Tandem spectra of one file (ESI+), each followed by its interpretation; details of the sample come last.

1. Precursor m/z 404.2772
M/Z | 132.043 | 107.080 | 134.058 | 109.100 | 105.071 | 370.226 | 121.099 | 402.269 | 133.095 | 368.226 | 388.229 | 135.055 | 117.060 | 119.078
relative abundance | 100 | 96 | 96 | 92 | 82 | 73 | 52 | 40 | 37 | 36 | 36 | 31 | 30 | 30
No annotation. Observed at 16.8 min.

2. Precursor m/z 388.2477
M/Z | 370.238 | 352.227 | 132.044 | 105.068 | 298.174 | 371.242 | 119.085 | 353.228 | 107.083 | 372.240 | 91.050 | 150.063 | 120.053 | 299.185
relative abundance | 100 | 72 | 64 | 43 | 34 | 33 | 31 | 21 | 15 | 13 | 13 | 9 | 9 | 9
Precursor loses H2O to 370.238, 2 H2O to 352.227. Observed at 16.7 min.

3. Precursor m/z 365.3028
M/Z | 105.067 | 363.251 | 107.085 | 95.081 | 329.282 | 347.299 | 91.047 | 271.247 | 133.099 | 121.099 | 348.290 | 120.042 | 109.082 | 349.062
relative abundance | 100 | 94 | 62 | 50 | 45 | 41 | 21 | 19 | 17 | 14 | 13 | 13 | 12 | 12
Precursor loses 2 H2O to 329.282. Observed at 16.8 min.

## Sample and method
Organism or sample type: Streptomyces
Acquired on: micrOTOF-Q II
Preparation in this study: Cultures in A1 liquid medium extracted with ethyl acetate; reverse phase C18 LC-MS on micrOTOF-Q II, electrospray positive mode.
Run details: extract: ethyl acetate; setting: deep sea; insecticidal activity class: C; material: bacterial culture extract; medium: A1 liquid medium; method: C18 reverse phase, ESI positive, micrOTOF-Q II
Data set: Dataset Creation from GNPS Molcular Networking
Keywords: Marine, Bacteria
